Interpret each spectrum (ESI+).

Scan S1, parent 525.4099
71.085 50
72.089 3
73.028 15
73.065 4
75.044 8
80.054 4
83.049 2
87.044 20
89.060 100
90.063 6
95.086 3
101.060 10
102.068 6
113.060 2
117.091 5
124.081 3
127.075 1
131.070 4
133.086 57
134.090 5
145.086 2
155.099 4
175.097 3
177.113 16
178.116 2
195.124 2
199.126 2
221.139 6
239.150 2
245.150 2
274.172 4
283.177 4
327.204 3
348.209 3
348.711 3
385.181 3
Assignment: Fragments with one fitting formula: 101.060 C5H9O2+, 89.060 C4H9O2+, 87.044 C4H7O2+, 75.044 C3H7O2+, 73.028 C3H5O2+, 71.085 C5H11+. Eluted at 793 s.

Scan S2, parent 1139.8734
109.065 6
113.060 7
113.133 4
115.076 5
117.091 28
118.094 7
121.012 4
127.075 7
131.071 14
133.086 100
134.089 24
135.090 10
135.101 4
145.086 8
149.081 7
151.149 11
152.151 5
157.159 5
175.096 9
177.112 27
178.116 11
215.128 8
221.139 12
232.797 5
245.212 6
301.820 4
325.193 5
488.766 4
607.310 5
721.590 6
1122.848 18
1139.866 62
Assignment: Losses from the precursor: NH3 to 1122.848. Fragments with one fitting formula: 151.149 C11H19+, 145.086 C7H13O3+, 131.071 C6H11O3+, 127.075 C7H11O2+, 117.091 C6H13O2+, 113.060 C6H9O2+, 109.065 C7H9O+. Eluted at 786 s.

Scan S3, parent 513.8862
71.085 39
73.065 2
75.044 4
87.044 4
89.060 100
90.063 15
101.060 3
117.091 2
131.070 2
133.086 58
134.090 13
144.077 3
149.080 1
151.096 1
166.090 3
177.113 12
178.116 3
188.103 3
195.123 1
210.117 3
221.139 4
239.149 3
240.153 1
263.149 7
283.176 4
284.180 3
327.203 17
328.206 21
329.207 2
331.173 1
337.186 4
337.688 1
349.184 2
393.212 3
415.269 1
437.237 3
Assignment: Fragments with one fitting formula: 89.060 C4H9O2+, 71.085 C5H11+. Eluted at 798 s.

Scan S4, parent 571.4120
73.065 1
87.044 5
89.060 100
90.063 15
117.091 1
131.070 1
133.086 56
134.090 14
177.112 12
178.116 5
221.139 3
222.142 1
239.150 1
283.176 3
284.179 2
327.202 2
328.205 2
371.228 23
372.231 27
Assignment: Fragments with one fitting formula: 89.060 C4H9O2+. Eluted at 786 s.

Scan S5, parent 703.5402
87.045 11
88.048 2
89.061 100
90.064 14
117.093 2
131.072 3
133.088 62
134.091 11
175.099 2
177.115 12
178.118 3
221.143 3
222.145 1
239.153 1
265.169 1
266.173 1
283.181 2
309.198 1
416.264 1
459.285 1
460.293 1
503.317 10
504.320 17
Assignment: Tentative composition C35H76NO12+. What was isolated is the M+1 isotope of that ion. Eluted at 815 s.

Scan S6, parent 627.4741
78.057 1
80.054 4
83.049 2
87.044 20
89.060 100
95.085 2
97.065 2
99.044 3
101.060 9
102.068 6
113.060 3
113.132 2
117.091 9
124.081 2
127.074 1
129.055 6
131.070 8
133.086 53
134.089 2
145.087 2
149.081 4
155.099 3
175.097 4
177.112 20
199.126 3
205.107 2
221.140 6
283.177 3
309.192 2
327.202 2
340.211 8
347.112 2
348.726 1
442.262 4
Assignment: Fragments with one fitting formula: 131.070 C6H11O3+, 129.055 C6H9O3+, 117.091 C6H13O2+, 101.060 C5H9O2+, 89.060 C4H9O2+, 87.044 C4H7O2+. Eluted at 809 s.

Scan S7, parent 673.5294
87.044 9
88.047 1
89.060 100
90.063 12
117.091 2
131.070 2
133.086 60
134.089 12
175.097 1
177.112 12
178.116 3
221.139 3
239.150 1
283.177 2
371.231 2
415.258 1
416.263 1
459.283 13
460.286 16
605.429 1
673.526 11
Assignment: Likely formula C34H70O11 ([M+NH4]+, ion C34H74NO11+). What was isolated is the M+1 isotope of that ion. Confidence 0.84. Eluted at 802 s.

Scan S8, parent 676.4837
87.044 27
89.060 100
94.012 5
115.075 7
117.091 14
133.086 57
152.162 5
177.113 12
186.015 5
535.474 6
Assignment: [M+NH4]+ of C32H66O13; best candidate, uncertain: CCCCCCCCOCCOCCOCCOCCOCCOCCOCCOCCOCCOCCOCCOCCO. Likely class: Organooxygen compounds. Confidence 0.69. Eluted at 797 s.
Structure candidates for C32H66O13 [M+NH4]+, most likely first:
CCCCCCCCOCCOCCOCCOCCOCCOCCOCCOCCOCCOCCOCCOCCO 0.69
other 0.31
Peak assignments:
177.113 C8H17O4+
117.091 C6H13O2+
115.075 C6H11O2+
89.060 C4H9O2+
87.044 C4H7O2+

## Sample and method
Organism or sample type: Escherichia coli
Acquired on: Orbitrap ID-X
Method: Orbitrap ID-X LC-MS/MS
Extract: XAD resin
Study: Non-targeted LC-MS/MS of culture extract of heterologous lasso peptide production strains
